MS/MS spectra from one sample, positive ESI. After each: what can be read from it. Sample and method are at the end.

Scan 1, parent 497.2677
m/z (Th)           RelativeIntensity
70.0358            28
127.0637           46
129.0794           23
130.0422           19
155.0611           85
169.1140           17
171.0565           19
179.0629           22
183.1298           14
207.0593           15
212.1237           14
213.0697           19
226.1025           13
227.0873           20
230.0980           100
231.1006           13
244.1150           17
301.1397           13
Formula: undetermined. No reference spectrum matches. RT = 1.9 min

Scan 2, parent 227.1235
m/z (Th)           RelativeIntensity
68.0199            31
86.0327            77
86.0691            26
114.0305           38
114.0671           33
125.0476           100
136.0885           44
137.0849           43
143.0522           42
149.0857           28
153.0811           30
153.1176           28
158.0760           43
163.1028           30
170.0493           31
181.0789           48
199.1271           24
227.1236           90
Mass differences fit CO to 199.1271. Formula: undetermined. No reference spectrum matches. RT = 2.1 min

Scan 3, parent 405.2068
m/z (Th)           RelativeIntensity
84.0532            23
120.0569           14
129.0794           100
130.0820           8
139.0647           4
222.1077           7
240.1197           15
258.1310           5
Probably not a sample metabolite as such: magnesium adduct ion, MgC14H34N2O8Na+. Estimated probability 0.58. RT = 2.0 min

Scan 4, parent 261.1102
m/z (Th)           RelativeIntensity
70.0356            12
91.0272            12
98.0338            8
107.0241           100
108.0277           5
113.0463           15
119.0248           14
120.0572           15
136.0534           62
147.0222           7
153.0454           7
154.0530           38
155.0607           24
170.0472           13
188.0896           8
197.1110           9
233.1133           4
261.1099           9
Mass differences fit C3H9NO2 to 170.0472. Fragments with one fitting formula: 155.0607 C10H7N2+. Formula: undetermined. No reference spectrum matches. RT = 1.4 min

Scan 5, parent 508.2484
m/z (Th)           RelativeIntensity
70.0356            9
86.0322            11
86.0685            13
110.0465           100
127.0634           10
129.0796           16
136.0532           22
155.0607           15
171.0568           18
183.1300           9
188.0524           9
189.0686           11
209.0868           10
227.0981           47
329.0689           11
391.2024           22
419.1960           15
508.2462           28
Fragments with one fitting formula: 155.0607 C10H7N2+. Formula: undetermined. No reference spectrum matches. RT = 1.8 min

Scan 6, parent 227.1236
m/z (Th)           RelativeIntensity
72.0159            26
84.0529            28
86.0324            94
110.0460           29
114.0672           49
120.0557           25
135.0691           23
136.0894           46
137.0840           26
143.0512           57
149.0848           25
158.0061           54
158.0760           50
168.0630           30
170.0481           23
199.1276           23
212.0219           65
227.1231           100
The ion at 114.0672 would be the monomer if this is a proton-bound dimer. Mass differences fit CO to 199.1276. Formula: undetermined. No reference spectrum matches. RT = 1.5 min

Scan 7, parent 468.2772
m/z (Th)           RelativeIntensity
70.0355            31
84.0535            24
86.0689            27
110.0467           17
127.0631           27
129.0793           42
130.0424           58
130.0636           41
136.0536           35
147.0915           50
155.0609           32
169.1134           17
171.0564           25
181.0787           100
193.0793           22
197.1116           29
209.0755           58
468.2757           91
Fragments with one fitting formula: 155.0609 C10H7N2+, 147.0915 C9H11N2+. Formula: undetermined. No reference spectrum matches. RT = 1.8 min

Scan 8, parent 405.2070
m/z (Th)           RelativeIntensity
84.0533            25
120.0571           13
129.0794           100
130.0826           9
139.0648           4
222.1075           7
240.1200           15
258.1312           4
Probably not a sample metabolite as such: magnesium adduct ion, MgC14H34N2O8Na+. Estimated probability 0.58. RT = 1.9 min

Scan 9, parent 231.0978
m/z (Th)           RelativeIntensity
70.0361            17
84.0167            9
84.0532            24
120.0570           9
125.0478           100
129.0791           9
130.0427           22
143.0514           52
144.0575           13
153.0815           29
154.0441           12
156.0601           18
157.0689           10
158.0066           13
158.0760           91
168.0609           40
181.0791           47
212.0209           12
Ion formula probably C9H15N2O5+. Much of the strong signal is not assigned to this ion. RT = 1.8 min

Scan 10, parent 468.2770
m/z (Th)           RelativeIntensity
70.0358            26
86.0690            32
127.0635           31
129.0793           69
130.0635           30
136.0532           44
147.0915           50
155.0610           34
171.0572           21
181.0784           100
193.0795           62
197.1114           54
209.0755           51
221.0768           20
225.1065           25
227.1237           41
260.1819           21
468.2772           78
Fragments with one fitting formula: 147.0915 C9H11N2+. Formula: undetermined. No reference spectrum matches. RT = 1.9 min

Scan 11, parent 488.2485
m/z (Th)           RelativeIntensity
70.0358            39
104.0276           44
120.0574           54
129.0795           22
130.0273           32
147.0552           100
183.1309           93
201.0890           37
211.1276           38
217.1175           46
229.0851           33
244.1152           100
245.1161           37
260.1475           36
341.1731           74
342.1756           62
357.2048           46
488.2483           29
Formula: undetermined. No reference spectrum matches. RT = 2.2 min

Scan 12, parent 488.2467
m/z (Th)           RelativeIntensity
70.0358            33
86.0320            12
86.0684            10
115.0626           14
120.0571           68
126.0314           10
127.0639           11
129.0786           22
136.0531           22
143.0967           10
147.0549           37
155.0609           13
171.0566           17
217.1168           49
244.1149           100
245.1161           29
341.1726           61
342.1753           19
Fragments with one fitting formula: 155.0609 C10H7N2+, 147.0549 C8H7N2O+. Formula: undetermined. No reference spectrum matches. RT = 1.9 min

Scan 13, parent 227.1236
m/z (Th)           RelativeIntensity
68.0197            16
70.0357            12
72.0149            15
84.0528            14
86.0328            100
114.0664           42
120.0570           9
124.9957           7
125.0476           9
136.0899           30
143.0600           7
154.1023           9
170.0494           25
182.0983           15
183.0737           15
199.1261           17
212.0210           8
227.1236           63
Fragments with one fitting formula: 114.0664 C4H8N3O+. Formula: undetermined. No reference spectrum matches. RT = 1.4 min

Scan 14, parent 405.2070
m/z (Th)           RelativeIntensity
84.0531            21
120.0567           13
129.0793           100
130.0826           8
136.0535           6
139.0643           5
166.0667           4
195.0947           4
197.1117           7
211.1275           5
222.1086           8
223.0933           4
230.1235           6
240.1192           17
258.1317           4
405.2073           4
Probably not a sample metabolite as such: magnesium adduct ion, MgC14H34N2O8Na+. Estimated probability 0.58. RT = 1.8 min

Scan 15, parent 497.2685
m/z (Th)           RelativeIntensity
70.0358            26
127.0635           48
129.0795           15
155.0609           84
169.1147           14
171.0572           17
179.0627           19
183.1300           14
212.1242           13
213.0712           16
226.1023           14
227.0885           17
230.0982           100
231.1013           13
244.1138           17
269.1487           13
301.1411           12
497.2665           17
Fragments with one fitting formula: 155.0609 C10H7N2+. Formula: undetermined. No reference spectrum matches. RT = 1.9 min

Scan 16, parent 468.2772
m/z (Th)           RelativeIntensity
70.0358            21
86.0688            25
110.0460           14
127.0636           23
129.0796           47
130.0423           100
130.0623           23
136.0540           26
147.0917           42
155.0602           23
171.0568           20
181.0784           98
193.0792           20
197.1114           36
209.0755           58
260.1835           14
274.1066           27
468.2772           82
Fragments with one fitting formula: 147.0917 C9H11N2+. Formula: undetermined. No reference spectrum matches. RT = 1.8 min

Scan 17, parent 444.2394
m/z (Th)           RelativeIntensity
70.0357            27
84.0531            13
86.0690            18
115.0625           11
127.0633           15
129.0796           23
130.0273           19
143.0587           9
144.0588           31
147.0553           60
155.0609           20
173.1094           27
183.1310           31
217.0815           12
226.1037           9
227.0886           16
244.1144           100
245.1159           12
Fragments with one fitting formula: 155.0609 C10H7N2+. Formula: undetermined. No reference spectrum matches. RT = 1.4 min

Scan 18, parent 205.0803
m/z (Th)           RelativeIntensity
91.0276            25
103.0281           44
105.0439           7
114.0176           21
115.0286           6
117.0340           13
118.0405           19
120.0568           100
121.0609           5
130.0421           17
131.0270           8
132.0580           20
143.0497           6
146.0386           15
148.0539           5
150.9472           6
Mass differences fit C3H9NO2 to 114.0176. Formula: undetermined. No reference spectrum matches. RT = 1.4 min

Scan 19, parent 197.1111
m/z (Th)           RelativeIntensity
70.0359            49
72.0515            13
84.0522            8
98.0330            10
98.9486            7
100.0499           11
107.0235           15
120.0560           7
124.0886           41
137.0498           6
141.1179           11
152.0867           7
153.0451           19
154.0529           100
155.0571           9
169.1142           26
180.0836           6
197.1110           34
Formula: undetermined. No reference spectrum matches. RT = 1.5 min

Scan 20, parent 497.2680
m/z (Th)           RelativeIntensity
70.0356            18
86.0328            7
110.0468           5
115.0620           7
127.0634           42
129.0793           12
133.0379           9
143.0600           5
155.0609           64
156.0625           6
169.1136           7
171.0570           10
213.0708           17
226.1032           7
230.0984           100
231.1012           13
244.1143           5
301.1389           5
Fragments with one fitting formula: 155.0609 C10H7N2+, 143.0600 C9H7N2+. Formula: undetermined. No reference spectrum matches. RT = 2.2 min

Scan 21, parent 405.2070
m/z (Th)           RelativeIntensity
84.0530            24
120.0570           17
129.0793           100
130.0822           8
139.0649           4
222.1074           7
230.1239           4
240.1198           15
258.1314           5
Probably not a sample metabolite as such: magnesium adduct ion, MgC14H34N2O8Na+. Estimated probability 0.58. RT = 1.8 min

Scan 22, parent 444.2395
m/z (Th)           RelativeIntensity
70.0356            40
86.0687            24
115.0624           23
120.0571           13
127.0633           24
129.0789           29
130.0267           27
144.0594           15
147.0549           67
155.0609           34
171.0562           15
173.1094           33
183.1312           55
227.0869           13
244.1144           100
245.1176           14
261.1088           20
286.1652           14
Fragments with one fitting formula: 155.0609 C10H7N2+, 147.0549 C8H7N2O+. Formula: undetermined. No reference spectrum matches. RT = 1.4 min

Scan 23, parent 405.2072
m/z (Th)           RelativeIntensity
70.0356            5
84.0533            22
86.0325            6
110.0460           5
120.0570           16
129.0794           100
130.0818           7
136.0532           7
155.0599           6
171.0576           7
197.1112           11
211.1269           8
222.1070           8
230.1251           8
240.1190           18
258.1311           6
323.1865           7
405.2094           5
Probably not a sample metabolite as such: magnesium adduct ion, MgC14H34N2O8Na+. Estimated probability 0.58. RT = 1.8 min

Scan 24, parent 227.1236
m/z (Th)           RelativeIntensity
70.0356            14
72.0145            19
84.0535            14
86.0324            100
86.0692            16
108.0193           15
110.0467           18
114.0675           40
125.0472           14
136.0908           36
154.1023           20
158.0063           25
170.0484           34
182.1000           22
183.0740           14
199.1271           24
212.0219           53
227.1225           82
Mass differences fit CO to 199.1271. Fragments with one fitting formula: 108.0193 C4H2N3O+. Formula: undetermined. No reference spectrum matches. RT = 1.4 min

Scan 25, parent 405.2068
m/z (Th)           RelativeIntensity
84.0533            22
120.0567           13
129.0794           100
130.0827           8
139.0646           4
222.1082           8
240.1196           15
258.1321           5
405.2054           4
Probably not a sample metabolite as such: magnesium adduct ion, MgC14H34N2O8Na+. Estimated probability 0.58. RT = 2.0 min

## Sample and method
Study organism: Skin microbe isolates
MS platform: impact HD
Sample: medium: TSB; extract: SPE HLB, 100% MeOH elution; material: culture extract of skin isolate; setting: human skin isolate
Data set: Human Skin Microbiome Isolates
